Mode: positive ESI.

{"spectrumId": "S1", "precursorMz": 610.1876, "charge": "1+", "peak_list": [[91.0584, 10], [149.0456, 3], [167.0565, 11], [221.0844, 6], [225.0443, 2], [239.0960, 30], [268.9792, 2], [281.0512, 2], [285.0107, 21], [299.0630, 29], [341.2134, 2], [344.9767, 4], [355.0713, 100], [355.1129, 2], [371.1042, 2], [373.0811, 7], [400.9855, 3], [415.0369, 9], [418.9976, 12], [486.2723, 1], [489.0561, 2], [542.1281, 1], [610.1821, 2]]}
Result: Reads as siloxane background ion. Eluted at 15.4 min. CE 25.

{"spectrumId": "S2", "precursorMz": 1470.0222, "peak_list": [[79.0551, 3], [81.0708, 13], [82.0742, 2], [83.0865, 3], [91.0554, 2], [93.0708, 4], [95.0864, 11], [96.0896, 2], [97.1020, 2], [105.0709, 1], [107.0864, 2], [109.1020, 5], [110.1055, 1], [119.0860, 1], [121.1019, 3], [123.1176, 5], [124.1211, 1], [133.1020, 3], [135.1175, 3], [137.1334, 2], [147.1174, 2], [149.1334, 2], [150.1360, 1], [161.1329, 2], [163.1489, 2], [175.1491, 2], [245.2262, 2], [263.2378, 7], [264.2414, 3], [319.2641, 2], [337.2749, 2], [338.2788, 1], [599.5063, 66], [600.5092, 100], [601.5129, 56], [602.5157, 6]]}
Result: Low-mass fragments fit 123.1176 C9H15+, 109.1020 C8H13+, 95.0864 C7H11+, 81.0708 C6H9+. No formula scored well. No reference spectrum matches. Eluted at 15.4 min. CE 25.

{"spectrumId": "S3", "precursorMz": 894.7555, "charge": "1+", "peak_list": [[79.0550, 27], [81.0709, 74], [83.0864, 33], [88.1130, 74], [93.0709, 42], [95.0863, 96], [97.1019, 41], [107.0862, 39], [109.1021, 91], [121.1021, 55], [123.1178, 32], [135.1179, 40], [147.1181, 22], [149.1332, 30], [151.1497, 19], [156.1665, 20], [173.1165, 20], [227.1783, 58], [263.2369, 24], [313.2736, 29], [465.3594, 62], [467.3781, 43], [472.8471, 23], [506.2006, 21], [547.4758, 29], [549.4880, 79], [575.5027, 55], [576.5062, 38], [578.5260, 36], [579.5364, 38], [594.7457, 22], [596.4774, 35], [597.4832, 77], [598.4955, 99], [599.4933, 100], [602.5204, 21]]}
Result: Best ion formula, uncertain: C57H100NO6+. Eluted at 15.5 min. CE 25.

{"spectrumId": "S4", "precursorMz": 938.7848, "charge": "1+", "peak_list": [[79.0552, 7, "C6H7+"], [81.0709, 19, "C6H9+"], [83.0866, 12, "C6H11+"], [85.1022, 6, "C6H13+"], [91.0551, 10, "C7H7+"], [93.0708, 7, "C7H9+"], [95.0865, 22, "C7H11+"], [97.1021, 7, "C7H13+"], [105.0706, 7, "C8H9+"], [107.0864, 6, "C8H11+"], [109.1020, 12, "C8H13+"], [117.0706, 8, "C9H9+"], [119.0865, 7, "C9H11+"], [121.1019, 12], [123.1178, 6, "C9H15+"], [129.0706, 8, "C10H9+"], [131.0863, 10, "C10H11+"], [133.1018, 6, "C10H13+"], [135.1178, 8, "C10H15+"], [143.0866, 8, "C11H11+"], [145.1019, 11, "C11H13+"], [157.1019, 8, "C12H13+"], [159.1175, 6, "C12H15+"], [169.1015, 6], [171.1173, 8, "C13H15+"], [183.1168, 6], [199.1495, 7, "C15H19+"], [239.2381, 7, "C16H31O+"], [265.2533, 7, "C16H34NaO+"], [291.2114, 7], [309.2220, 13, "C20H30NaO+"], [313.2746, 11], [339.2921, 7, "C21H39O3+"], [577.5217, 100], [639.4997, 12, "C39H68NaO5+"], [665.5191, 13, "C41H70NaO5+"]]}
Result: Best ion formula, uncertain: C57H105NNaO7+. Another ion of the same compound would help confirm this. Eluted at 15.5 min. CE 25.

{"spectrumId": "S5", "precursorMz": 912.7703, "charge": "1+", "peak_list": [[79.0552, 5, "C6H7+"], [81.0706, 20, "C6H9+"], [83.0866, 11, "C6H11+"], [85.1022, 15, "C6H13+"], [88.1130, 16, "C5H14N+"], [91.0553, 11, "C7H7+"], [93.0706, 6, "C7H9+"], [95.0862, 20, "C7H11+"], [97.1019, 7, "C7H13+"], [105.0708, 6, "C8H9+"], [109.1022, 18, "C8H13+"], [117.0704, 6, "C9H9+"], [119.0864, 7, "C9H11+"], [121.1023, 9], [123.1181, 7, "C9H15+"], [131.0862, 7, "C10H11+"], [133.1024, 7, "C10H13+"], [143.0860, 7, "C11H11+"], [145.1017, 11, "C11H13+"], [157.1026, 7, "C12H13+"], [159.1174, 5, "C12H15+"], [169.1017, 7, "C13H13+"], [171.1183, 7, "C13H15+"], [197.1350, 6, "C15H17+"], [199.1496, 7, "C15H19+"], [225.1651, 7, "C17H21+"], [237.1656, 7, "C18H21+"], [239.2387, 15, "C16H31O+"], [267.2097, 5], [291.2122, 9, "C22H27+"], [309.2227, 11], [313.2742, 17], [551.5054, 100, "C33H68NaO4+"], [575.5018, 6], [621.4828, 6], [639.5012, 28, "C39H68NaO5+"]]}
Result: Best ion formula, uncertain: C55H103NNaO7+. Another ion of the same compound would help confirm this. Eluted at 15.5 min. CE 25.

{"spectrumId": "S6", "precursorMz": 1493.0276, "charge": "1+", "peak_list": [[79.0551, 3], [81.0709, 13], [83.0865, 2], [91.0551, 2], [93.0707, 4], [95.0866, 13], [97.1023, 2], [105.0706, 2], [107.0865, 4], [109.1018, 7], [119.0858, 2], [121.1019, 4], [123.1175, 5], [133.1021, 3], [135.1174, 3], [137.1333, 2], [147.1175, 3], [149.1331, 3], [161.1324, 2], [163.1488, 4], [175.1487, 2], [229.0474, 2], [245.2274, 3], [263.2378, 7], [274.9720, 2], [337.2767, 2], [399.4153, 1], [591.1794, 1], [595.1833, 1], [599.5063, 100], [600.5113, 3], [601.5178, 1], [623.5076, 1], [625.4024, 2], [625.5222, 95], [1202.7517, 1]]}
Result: Best ion formula, uncertain: C83H148NO17P2+. Much of the strong signal is not assigned to this ion. Eluted at 15.5 min. CE 25.

{"spectrumId": "S7", "precursorMz": 341.3065, "charge": "1+", "peak_list": [[81.0709, 28, "C6H9+"], [83.0864, 32, "C6H11+"], [85.0658, 7, "C5H9O+"], [85.1021, 14, "C6H13+"], [86.9255, 7], [95.0865, 35, "C7H11+"], [97.0659, 7, "C6H9O+"], [97.1023, 41, "C7H13+"], [107.0866, 10, "C8H11+"], [109.1021, 29, "C8H13+"], [111.1176, 19, "C8H15+"], [119.0860, 6, "C9H11+"], [121.1018, 14], [123.1178, 18, "C9H15+"], [133.1013, 12, "C10H13+"], [135.1176, 7, "C10H15+"], [137.1333, 13, "C10H17+"], [141.1283, 17, "C9H17O+"], [149.1336, 14, "C11H17+"], [155.1437, 21, "C10H19O+"], [161.1327, 12], [163.1492, 13, "C12H19+"], [164.9225, 7], [165.1284, 11, "C11H17O+"], [179.1442, 13, "C12H19O+"], [189.1662, 7], [235.2424, 11], [245.2281, 33, "C18H29+ (loss of C3H12O3)"], [249.1861, 8], [253.2541, 15, "C17H33O+ (loss of C4H8O2)"], [263.2072, 8], [263.2374, 41], [267.1944, 7], [281.2481, 21], [299.2585, 100], [341.3063, 76, "C21H41O3+ (precursor)"]]}
Result: The ion is C21H41O3+. May be an in-source fragment. Eluted at 15.5 min. CE 25.

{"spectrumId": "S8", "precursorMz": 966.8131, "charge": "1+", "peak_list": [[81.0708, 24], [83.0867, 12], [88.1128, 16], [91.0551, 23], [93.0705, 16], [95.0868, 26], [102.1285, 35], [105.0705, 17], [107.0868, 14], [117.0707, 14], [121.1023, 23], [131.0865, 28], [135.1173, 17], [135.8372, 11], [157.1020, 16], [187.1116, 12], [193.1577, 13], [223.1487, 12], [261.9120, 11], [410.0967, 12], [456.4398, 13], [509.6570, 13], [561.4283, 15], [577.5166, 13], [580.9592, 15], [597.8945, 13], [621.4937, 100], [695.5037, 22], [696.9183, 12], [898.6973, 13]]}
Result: Low-mass fragments fit 157.1020 C12H13+, 131.0865 C10H11+, 117.0707 C9H9+, 107.0868 C8H11+, 105.0705 C8H9+, 102.1285 C6H16N+, 95.0868 C7H11+, 93.0705 C7H9+, 91.0551 C7H7+, 88.1128 C5H14N+, 83.0867 C6H11+, 81.0708 C6H9+. Commonly read as 91.0551 (benzyl or tropylium), though other structures fit. No formula scored well. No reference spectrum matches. Eluted at 15.5 min. CE 25.

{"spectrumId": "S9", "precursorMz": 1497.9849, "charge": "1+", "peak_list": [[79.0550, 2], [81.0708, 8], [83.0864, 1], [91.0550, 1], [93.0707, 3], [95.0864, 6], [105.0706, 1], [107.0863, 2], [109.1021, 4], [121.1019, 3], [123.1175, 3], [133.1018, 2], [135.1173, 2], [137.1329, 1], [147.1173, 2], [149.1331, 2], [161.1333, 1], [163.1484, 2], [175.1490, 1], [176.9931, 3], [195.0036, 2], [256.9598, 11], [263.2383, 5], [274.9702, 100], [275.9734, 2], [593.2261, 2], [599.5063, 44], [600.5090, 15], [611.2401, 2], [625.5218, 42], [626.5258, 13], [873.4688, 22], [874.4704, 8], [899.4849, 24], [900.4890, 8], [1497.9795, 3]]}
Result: C83H144NaO17P2+; most likely C83H144O17P2 as [M+Na]+. No structure assigned. Much of the strong signal is not assigned to this ion. Eluted at 15.5 min. CE 25.

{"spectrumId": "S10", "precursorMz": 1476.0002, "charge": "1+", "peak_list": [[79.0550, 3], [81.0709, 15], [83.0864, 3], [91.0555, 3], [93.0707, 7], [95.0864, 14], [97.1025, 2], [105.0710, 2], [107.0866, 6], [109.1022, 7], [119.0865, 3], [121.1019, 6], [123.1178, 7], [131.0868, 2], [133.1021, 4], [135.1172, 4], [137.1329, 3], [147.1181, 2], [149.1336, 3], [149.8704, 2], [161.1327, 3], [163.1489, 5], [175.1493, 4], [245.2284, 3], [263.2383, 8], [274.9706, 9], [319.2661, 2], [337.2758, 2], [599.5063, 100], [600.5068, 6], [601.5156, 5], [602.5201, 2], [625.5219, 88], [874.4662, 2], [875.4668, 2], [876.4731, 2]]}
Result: Best ion formula, uncertain: C83H145O17P2+. Much of the strong signal is not assigned to this ion. Eluted at 15.5 min. CE 25.

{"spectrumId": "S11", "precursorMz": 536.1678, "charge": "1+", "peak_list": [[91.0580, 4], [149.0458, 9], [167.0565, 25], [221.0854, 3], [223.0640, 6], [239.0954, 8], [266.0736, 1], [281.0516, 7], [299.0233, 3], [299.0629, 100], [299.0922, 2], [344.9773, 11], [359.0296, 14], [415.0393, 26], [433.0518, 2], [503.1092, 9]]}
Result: Reads as siloxane background ion. Eluted at 15.6 min. CE 25.

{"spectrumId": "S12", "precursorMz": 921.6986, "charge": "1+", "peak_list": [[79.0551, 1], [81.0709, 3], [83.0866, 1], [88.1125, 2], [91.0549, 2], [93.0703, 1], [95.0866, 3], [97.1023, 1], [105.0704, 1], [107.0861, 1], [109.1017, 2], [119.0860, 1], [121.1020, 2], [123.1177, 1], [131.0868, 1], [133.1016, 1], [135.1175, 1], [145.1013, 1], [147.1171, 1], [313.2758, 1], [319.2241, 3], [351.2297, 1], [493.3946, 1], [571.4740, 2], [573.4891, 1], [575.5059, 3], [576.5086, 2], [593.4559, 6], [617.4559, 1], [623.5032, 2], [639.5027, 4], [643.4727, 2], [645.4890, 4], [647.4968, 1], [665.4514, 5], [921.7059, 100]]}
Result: Low-mass fragments fit 135.1175 C10H15+, 131.0868 C10H11+, 123.1177 C9H15+, 119.0860 C9H11+, 109.1017 C8H13+, 107.0861 C8H11+, 105.0704 C8H9+, 97.1023 C7H13+, 95.0866 C7H11+, 93.0703 C7H9+, 91.0549 C7H7+, 88.1125 C5H14N+, 83.0866 C6H11+, 81.0709 C6H9+, 79.0551 C6H7+. Commonly read as 91.0549 (benzyl or tropylium), though other structures fit. No formula scored well. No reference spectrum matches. Eluted at 15.6 min. CE 25.

{"spectrumId": "S13", "precursorMz": 277.2175, "peak_list": [[81.0707, 8, "C6H9+"], [91.0551, 4, "C7H7+"], [93.0706, 7, "C7H9+"], [95.0862, 9, "C7H11+"], [105.0703, 6, "C8H9+"], [107.0862, 5, "C8H11+"], [109.1017, 4, "C8H13+"], [110.9338, 4], [119.0862, 12, "C9H11+"], [121.1014, 8], [123.1175, 4, "C9H15+"], [131.0861, 3, "C10H11+"], [133.1018, 16, "C10H13+"], [135.1171, 9, "C10H15+"], [137.0973, 4, "C9H13O+"], [147.1173, 9, "C11H15+"], [149.1329, 8, "C11H17+"], [151.1122, 4, "C10H15O+"], [161.0960, 4], [161.1329, 4, "C12H17+"], [165.0921, 9, "C10H13O2+"], [165.1284, 3, "C11H17O+"], [175.1481, 4], [179.1077, 5, "C11H15O2+ (loss of C7H14)"], [179.1442, 6, "C12H19O+ (loss of C6H10O)"], [193.1587, 4], [217.1965, 5, "C16H25+ (loss of C2H4O2)"], [229.0859, 6], [231.2112, 26], [241.1957, 9], [249.2214, 13], [259.1782, 3], [259.2060, 17], [277.2170, 100, "C18H29O2+ (precursor)"]]}
Result: The ion is C18H29O2+. Eluted at 15.6 min. CE 25.

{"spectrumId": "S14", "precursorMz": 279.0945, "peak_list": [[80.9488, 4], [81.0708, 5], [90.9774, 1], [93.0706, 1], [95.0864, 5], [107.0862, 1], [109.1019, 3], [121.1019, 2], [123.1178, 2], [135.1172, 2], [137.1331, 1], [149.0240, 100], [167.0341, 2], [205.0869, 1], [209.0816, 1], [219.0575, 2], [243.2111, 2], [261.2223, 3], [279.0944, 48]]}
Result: The ion is C18H16OP+. Much of the strong signal is not assigned to this ion. The spectrum may be mixed. Eluted at 15.6 min. CE 25.

{"spectrumId": "S15", "precursorMz": 971.7148, "charge": "1+", "peak_list": [[79.0554, 2, "C6H7+"], [81.0707, 2, "C6H9+"], [91.0550, 2, "C7H7+"], [93.0706, 2, "C7H9+"], [95.0867, 1, "C7H11+"], [107.9650, 3], [131.0855, 1], [242.3011, 1], [349.2157, 1, "C22H30NaO2+"], [620.3738, 1], [621.4910, 3], [623.5033, 2], [643.4753, 10], [645.4890, 10, "C41H66NaO4+"], [693.4949, 2, "C47H65O4+"], [715.4688, 8], [827.0360, 2], [971.7156, 100, "C63H96NaO6+ (precursor)"]]}
Result: Best ion formula, uncertain: C63H96NaO6+. Eluted at 15.6 min. CE 25.

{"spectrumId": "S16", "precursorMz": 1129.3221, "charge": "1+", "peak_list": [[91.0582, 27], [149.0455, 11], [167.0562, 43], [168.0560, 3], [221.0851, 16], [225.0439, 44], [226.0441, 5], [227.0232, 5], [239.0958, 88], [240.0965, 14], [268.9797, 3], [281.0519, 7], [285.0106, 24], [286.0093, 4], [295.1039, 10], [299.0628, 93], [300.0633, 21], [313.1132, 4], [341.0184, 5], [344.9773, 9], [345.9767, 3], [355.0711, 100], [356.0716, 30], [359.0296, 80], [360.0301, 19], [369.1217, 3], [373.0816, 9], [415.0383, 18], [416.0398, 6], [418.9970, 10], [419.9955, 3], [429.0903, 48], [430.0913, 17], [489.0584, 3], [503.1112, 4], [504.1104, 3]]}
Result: Reads as siloxane background ion. Eluted at 15.6 min. CE 25.

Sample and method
Sample origin: Mus musculus
Instrument: Thermo Q Exactive Plus Orbitrap
Study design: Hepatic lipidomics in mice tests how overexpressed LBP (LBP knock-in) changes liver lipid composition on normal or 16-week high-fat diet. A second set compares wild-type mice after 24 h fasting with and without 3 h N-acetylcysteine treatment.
Run details: genotype: LBP overexpression knock-in (LBP KI/KI); time: 16 weeks; treatment: high-fat diet; method: positive mode, reversed phase C18; material: liver
Title: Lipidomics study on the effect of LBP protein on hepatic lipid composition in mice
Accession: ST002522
